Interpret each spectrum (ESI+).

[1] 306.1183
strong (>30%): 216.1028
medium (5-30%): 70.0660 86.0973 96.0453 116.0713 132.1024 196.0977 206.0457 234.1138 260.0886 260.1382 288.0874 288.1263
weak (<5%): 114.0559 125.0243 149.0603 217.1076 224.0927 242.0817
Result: Fragments with one fitting formula: 132.1024 C6H14NO2+, 116.0713 C5H10NO2+, 96.0453 C5H6NO+, 86.0973 C5H12N+, 70.0660 C4H8N+. Often a marker: 86.0973 (leucine or isoleucine immonium); isomers are possible. Formula: undetermined. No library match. Retention time: 457 s.

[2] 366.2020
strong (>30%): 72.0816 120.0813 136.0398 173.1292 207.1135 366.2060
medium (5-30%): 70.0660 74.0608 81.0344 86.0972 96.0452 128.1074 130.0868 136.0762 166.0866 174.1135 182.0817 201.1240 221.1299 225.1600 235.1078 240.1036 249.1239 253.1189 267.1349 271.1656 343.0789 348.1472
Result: Tentatively Val-Thr-Phe, CC(C)C(N)C(=O)NC(C(=O)NC(Cc1ccccc1)C(=O)O)C(C)O or a related isomer (C18H27N3O5, [M+H]+). (p = 0.51). Retention time: 457 s.
Ranked candidates for C18H27N3O5 [M+H]+: Val-Thr-Phe, CC(C)C(N)C(=O)NC(C(=O)NC(Cc1ccccc1)C(=O)O)C(C)O 15% | other 85%
Peaks: m/z 366.2060 C18H28N3O5+ precursor | m/z 271.1656 C13H23N2O4+ (C5H5NO lost) | m/z 267.1349 C13H19N2O4+ (C5H9NO lost) | m/z 253.1189 C12H17N2O4+ | m/z 249.1239 C13H17N2O3+ | m/z 240.1036 C15H14NO2+ | m/z 225.1600 C12H21N2O2+ | m/z 221.1299 C12H17N2O2+ | m/z 207.1135 C11H15N2O2+ | m/z 201.1240 C9H17N2O3+ | m/z 182.0817 C9H12NO3+ | m/z 174.1135 C8H16NO3+ | m/z 173.1292 C8H17N2O2+ | m/z 166.0866 C9H12NO2+ | m/z 136.0762 C8H10NO+ | m/z 136.0398 C7H6NO2+ | m/z 130.0868 C6H12NO2+ | m/z 128.1074 C7H14NO+ | m/z 120.0813 C8H10N+ | m/z 96.0452 C5H6NO+ | m/z 86.0972 C5H12N+ | m/z 81.0344 C5H5O+ | m/z 74.0608 C3H8NO+ | m/z 72.0816 C4H10N+ | m/z 70.0660 C4H8N+

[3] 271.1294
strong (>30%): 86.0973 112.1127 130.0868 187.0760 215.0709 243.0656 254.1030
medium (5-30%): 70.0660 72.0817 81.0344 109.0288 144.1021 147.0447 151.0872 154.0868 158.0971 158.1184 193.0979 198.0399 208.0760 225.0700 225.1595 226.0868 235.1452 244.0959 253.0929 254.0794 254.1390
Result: Losses from the precursor: NH3 to 254.1030. Fragments with one fitting formula: 158.1184 C8H16NO2+, 154.0868 C8H12NO2+, 151.0872 C8H11N2O+, 144.1021 C7H14NO2+, 130.0868 C6H12NO2+, 112.1127 C7H14N+, 109.0288 C6H5O2+, 86.0973 C5H12N+, 81.0344 C5H5O+, 70.0660 C4H8N+. Often a marker: 86.0973 (leucine or isoleucine immonium), 70.0660 (proline immonium); isomers are possible. Formula: undetermined. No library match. Retention time: 457 s.

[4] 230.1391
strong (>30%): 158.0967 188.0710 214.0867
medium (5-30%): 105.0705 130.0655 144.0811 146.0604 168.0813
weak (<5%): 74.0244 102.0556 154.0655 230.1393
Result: Formula: undetermined. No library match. Retention time: 457 s.

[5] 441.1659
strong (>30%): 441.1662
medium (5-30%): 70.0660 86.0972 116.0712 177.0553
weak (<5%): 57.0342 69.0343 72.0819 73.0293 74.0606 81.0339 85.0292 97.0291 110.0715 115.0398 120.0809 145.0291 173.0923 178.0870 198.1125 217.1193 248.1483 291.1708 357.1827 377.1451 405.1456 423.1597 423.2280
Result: Fragments with one fitting formula: 116.0712 C5H10NO2+, 115.0398 C5H7O3+, 110.0715 C5H8N3+, 97.0291 C5H5O2+, 86.0972 C5H12N+, 85.0292 C4H5O2+, 73.0293 C3H5O2+, 70.0660 C4H8N+, 69.0343 C4H5O+. Often a marker: 86.0972 (leucine or isoleucine immonium), 70.0660 (proline immonium); isomers are possible. Candidate ion formulas, none certain: C23H25N2O7+ 0.29. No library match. Retention time: 457 s.

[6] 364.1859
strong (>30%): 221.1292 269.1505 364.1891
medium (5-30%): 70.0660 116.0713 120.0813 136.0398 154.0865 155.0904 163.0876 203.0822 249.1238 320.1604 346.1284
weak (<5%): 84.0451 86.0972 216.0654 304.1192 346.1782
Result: Ion formula probably C18H26N3O5+. The call may need more than this one scan. (p = 0.57). Retention time: 457 s.
Ranked candidates for C18H25N3O5 [M+H]+: Thr-Pro-Phe, CC(O)C(N)C(=O)N1CCCC1C(=O)NC(Cc1ccccc1)C(=O)O 39% | other 61%
Peaks: m/z 364.1891 C18H26N3O5+ precursor | m/z 269.1505 C13H21N2O4+ (C5H5NO lost) | m/z 249.1238 C13H17N2O3+ | m/z 221.1292 C12H17N2O2+ | m/z 203.0822 C11H11N2O2+ | m/z 163.0876 C9H11N2O+ | m/z 154.0865 C8H12NO2+ | m/z 136.0398 C7H6NO2+ | m/z 120.0813 C8H10N+ | m/z 116.0713 C5H10NO2+ | m/z 86.0972 C5H12N+ | m/z 70.0660 C4H8N+

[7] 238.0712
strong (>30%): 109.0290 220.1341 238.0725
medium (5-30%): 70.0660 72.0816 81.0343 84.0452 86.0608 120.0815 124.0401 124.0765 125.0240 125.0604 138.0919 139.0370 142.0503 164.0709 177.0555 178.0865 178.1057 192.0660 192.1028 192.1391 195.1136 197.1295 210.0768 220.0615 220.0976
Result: Likely formula C11H11NO5 ([M+H]+, ion C11H12NO5+). (p = 0.82). Retention time: 458 s.
Peaks: m/z 238.0725 C11H12NO5+ precursor | m/z 220.0615 C11H10NO4+ (H2O lost) | m/z 210.0768 C10H12NO4+ (CO lost) | m/z 192.0660 C10H10NO3+ (CH2O2 lost) | m/z 177.0555 C10H9O3+ (CH3NO2 lost) | m/z 164.0709 C9H10NO2+ (C2H2O3 lost) | m/z 142.0503 C6H8NO3+ (C5H4O2 lost) | m/z 138.0919 C8H12NO+ (C3O4 lost) | m/z 125.0604 C7H9O2+ | m/z 125.0240 C6H5O3+ | m/z 124.0765 C7H10NO+ | m/z 124.0401 C6H6NO2+ | m/z 120.0815 C8H10N+ | m/z 109.0290 C6H5O2+ | m/z 86.0608 C4H8NO+ | m/z 84.0452 C4H6NO+ | m/z 81.0343 C5H5O+ | m/z 70.0660 C4H8N+

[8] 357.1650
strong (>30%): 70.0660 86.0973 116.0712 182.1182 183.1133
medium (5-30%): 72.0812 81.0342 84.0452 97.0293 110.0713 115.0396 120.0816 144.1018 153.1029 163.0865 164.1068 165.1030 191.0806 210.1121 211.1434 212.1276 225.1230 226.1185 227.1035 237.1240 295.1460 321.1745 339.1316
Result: Ion formula probably C16H25N2O7+. This ion alone may not settle the call. (p = 0.77). Retention time: 458 s.
Peaks: m/z 339.1316 C16H21NO7+• | m/z 237.1240 C12H17N2O3+ | m/z 227.1035 C10H15N2O4+ | m/z 183.1133 C9H15N2O2+ | m/z 182.1182 C10H16NO2+ | m/z 165.1030 C9H13N2O+ | m/z 164.1068 C10H14NO+ | m/z 163.0865 C9H11N2O+ | m/z 153.1029 C8H13N2O+ | m/z 144.1018 C7H14NO2+ | m/z 120.0816 C8H10N+ | m/z 116.0712 C5H10NO2+ | m/z 115.0396 C5H7O3+ | m/z 97.0293 C5H5O2+ | m/z 86.0973 C5H12N+ | m/z 84.0452 C4H6NO+ | m/z 81.0342 C5H5O+ | m/z 72.0812 C4H10N+ | m/z 70.0660 C4H8N+

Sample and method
Source given for the study: cereal vinegar sediment (food)
Instrument: Q Exactive HF-X
Extract: 80% methanol
Material: cereal vinegar sediment
Method: positive mode, HSS T3, Q Exactive HF-X
Project: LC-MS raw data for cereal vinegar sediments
